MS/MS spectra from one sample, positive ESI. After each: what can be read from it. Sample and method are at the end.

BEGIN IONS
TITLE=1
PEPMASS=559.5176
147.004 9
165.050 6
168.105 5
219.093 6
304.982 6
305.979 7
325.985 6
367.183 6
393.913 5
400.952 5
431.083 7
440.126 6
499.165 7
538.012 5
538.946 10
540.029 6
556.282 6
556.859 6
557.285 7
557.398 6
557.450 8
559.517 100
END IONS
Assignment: Tentative composition C34H68N2NaO2+. Another ion of the same compound would help confirm this. It comes off at 619 s.

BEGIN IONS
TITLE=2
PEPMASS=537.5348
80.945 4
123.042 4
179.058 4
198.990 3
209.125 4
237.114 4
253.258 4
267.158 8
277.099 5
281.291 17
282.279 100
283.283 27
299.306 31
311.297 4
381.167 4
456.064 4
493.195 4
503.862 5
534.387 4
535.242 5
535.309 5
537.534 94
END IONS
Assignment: [M+H]+ of C34H68N2O2; a weak lead is N-[2-(hexadecanoylamino)ethyl]hexadecanamide, CCCCCCCCCCCCCCCC(=O)NCCNC(=O)CCCCCCCCCCCCCCC or something close to it. Estimated probability 0.66. It comes off at 622 s.
Peak formulas, by exact mass: 282.279 C18H36NO+; 299.306 C18H39N2O+; 537.534 C34H69N2O2+ (precursor)
Chance of each structure for C34H68N2O2 [M+H]+: N-[2-(hexadecanoylamino)ethyl]hexadecanamide, CCCCCCCCCCCCCCCC(=O)NCCNC(=O)CCCCCCCCCCCCCCC: 0.66; other: 0.34

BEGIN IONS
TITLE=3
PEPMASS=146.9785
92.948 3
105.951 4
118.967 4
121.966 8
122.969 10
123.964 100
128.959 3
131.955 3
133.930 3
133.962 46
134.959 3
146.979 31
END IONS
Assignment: Likely inorganic or metal-containing ion. Estimated probability 0.80. It comes off at 619 s.

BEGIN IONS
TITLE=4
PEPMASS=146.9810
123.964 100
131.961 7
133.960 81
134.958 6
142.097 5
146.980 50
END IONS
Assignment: Likely inorganic or metal-containing ion. This scan alone may not settle the call. Estimated probability 0.58. It comes off at 617 s.

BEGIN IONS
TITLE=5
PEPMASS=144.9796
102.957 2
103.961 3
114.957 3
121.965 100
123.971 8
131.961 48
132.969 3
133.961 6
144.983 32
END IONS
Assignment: Likely inorganic or metal-containing ion. Estimated probability 0.80. It comes off at 615 s.

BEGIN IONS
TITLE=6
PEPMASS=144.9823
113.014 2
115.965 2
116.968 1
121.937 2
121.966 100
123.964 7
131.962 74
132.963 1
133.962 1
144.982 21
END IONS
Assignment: Likely inorganic or metal-containing ion. Estimated probability 0.80. It comes off at 616 s.
